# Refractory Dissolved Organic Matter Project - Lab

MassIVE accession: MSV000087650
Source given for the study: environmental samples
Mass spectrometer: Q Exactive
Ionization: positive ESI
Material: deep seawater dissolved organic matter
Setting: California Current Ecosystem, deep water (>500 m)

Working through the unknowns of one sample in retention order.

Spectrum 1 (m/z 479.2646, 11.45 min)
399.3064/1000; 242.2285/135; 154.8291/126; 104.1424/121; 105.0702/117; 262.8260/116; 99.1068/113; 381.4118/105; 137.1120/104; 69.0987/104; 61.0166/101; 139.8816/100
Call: Tentatively CCCCCCCCCCCCCOCCOCCOCCOCCOS(=O)(=O)O or a related isomer (C21H44O8S, [M+Na]+). This scan alone may not settle the call. (p = 0.65).
Peaks:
  105.0702: C8H9+
  399.3064: C21H44NaO5+
Candidates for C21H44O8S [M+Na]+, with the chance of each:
  CCCCCCCCCCCCCOCCOCCOCCOCCOS(=O)(=O)O 65%
  not listed 35%

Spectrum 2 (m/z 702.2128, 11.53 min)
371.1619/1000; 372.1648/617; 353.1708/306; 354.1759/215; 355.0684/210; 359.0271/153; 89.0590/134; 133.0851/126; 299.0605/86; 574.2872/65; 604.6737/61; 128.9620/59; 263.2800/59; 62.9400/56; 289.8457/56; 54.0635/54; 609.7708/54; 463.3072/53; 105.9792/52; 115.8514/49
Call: Reads as siloxane background ion. (p = 0.95)

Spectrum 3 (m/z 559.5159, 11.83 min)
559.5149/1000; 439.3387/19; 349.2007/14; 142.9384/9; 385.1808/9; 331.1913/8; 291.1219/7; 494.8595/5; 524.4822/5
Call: Composition C34H68N2NaO2+; not identified further. Another ion of the same compound would help confirm this.

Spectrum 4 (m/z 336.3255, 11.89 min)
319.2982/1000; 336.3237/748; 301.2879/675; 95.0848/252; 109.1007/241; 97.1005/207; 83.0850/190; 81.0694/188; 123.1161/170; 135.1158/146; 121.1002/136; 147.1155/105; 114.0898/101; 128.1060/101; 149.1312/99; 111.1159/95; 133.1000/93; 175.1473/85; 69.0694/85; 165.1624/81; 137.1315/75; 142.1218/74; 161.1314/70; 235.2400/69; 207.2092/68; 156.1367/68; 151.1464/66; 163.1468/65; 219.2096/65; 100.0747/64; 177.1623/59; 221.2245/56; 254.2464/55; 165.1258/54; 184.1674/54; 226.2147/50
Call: Composition C22H42NO+; not identified further. (p = 0.99).
Peaks:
  69.0694: C5H9+
  81.0694: C6H9+
  83.0850: C6H11+
  95.0848: C7H11+
  97.1005: C7H13+
  100.0747: C5H10NO+
  109.1007: C8H13+
  111.1159: C8H15+
  121.1002: C9H13+
  123.1161: C9H15+
  128.1060: C7H14NO+
  133.1000: C10H13+
  135.1158: C10H15+
  137.1315: C10H17+
  142.1218: C8H16NO+
  147.1155: C11H15+
  149.1312: C11H17+
  156.1367: C9H18NO+
  161.1314: C12H17+
  163.1468: C12H19+
  165.1258: C11H17O+
  165.1624: C12H21+
  175.1473: C13H19+
  177.1623: C13H21+
  207.2092: C15H27+
  219.2096: C16H27+
  221.2245: C16H29+
  226.2147: C14H28NO+
  254.2464: C16H32NO+
  301.2879: C22H37+
  319.2982: C22H39O+
  336.3237: precursor

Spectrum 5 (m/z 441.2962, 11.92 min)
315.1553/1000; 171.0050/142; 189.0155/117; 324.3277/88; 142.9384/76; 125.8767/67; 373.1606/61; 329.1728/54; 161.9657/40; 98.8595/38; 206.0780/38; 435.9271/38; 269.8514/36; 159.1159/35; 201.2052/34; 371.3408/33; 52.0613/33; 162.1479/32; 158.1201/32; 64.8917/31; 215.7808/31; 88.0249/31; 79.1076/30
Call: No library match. Ranked ion formulas (unconfirmed): C21H46O7P+, score 0.17.

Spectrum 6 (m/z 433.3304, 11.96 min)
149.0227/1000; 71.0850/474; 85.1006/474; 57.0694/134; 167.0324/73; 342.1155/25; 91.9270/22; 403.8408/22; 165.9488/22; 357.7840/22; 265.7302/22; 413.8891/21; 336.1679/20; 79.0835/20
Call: C27H45O4+; most likely C27H44O4 as [M+H]+. No structure assigned. Class: Benzene and substituted derivatives. (p = 0.90).
Peaks:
  57.0694: C4H9+
  71.0850: C5H11+
  85.1006: C6H13+
  149.0227: C8H5O3+
  167.0324: C8H7O4+
Candidates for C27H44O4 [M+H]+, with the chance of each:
  CC(C)CCCCCCCOC(=O)c1ccccc1C(=O)OCCCCCCC(C)C 14%
  2-O-decyl 1-O-nonyl benzene-1,2-dicarboxylate, CCCCCCCCCCOC(=O)c1ccccc1C(=O)OCCCCCCCCC 9%
  not listed 77%

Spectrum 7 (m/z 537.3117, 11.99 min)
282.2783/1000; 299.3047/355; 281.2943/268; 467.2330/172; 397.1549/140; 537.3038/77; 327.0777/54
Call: Tentative composition C33H46O4P+. Much of the strong signal is not assigned to this ion.

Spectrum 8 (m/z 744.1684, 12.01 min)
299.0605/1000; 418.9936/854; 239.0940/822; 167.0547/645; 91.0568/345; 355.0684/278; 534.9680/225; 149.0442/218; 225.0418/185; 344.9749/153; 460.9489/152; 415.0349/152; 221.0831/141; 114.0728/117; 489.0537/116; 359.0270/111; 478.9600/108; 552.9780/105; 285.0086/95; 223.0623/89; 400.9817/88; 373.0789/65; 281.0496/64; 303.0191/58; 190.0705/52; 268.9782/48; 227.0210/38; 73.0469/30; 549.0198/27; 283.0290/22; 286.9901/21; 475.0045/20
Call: Reads as siloxane background ion. (p = 0.95)

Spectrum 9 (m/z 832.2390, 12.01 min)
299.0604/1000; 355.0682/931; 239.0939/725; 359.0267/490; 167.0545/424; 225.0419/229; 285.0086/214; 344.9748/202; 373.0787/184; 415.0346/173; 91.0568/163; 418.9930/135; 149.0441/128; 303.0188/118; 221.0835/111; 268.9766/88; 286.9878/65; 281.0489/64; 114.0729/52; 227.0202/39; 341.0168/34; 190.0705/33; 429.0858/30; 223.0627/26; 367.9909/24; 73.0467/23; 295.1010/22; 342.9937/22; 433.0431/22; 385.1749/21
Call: Reads as siloxane background ion. (p = 0.95)

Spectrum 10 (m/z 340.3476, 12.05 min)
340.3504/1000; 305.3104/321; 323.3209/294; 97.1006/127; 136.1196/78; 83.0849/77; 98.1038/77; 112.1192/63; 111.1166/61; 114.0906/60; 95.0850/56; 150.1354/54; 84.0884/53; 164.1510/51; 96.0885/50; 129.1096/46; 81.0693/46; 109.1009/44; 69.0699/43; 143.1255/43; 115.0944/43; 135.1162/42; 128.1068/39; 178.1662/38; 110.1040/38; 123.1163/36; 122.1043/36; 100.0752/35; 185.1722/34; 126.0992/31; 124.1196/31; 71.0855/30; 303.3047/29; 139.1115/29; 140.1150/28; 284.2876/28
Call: Tentative composition C22H44NO+. The selected precursor is its M+2 isotope peak.

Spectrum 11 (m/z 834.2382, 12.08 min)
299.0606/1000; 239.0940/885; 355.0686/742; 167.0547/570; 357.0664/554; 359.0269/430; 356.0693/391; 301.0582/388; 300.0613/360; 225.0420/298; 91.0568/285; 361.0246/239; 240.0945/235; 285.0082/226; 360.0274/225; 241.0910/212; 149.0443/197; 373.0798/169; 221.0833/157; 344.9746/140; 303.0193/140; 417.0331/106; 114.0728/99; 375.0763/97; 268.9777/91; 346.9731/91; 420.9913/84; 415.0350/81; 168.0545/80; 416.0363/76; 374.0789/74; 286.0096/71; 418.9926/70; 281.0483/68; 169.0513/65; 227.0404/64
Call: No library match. Formula: undetermined. Low-mass fragments fit 168.0545 C10H6N3+, 149.0443 C5H9O5+.

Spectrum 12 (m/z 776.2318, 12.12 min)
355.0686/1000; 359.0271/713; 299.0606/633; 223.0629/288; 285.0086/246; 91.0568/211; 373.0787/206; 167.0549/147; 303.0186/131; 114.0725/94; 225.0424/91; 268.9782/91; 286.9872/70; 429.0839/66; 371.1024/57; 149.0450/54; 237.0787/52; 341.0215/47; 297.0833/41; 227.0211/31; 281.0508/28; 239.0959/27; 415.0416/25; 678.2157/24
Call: Reads as siloxane background ion. (p = 0.95)

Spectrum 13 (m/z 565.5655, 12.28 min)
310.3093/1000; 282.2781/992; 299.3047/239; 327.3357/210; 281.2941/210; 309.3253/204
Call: [M+H]+ of C36H72N2O2; probably N-[2-(hexadecanoylamino)ethyl]octadecanamide, CCCCCCCCCCCCCCCCCC(=O)NCCNC(=O)CCCCCCCCCCCCCCC or a near isomer. Class: Fatty Acyls. (p = 0.73).
Peaks:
  281.2941: C18H37N2+
  282.2781: C18H36NO+
  299.3047: C18H39N2O+
  309.3253: C20H41N2+
  310.3093: C20H40NO+
  327.3357: C20H43N2O+
Candidates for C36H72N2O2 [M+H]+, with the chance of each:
  N-[2-(hexadecanoylamino)ethyl]octadecanamide, CCCCCCCCCCCCCCCCCC(=O)NCCNC(=O)CCCCCCCCCCCCCCC 73%
  not listed 27%

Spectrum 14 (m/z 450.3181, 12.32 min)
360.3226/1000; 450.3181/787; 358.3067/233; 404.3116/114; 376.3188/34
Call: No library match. Ranked ion formulas (unconfirmed): C24H45NNaO5+, score 0.20. Losses from the precursor: CH2O2 to 404.3116.

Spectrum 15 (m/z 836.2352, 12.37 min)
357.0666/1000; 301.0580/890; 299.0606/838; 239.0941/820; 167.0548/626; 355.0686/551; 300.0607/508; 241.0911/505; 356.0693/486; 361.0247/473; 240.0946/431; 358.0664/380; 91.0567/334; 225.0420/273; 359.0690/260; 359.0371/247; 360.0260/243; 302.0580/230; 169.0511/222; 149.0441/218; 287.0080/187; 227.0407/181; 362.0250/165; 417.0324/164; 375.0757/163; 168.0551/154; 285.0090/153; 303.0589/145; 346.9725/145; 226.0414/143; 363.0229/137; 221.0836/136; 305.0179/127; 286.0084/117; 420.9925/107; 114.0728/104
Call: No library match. Formula: undetermined. Low-mass fragments fit 168.0551 C10H6N3+, 149.0441 C5H9O5+.

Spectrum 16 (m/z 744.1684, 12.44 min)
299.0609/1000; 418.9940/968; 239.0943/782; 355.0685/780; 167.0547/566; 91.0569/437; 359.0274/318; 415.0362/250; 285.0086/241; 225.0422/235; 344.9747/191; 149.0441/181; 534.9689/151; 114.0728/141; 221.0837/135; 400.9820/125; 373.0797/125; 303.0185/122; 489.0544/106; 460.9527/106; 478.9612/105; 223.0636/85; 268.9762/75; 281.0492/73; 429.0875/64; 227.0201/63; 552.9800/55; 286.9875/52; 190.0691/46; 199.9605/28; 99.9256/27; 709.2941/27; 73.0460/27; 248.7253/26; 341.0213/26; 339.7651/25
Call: Reads as siloxane background ion. (p = 0.95)
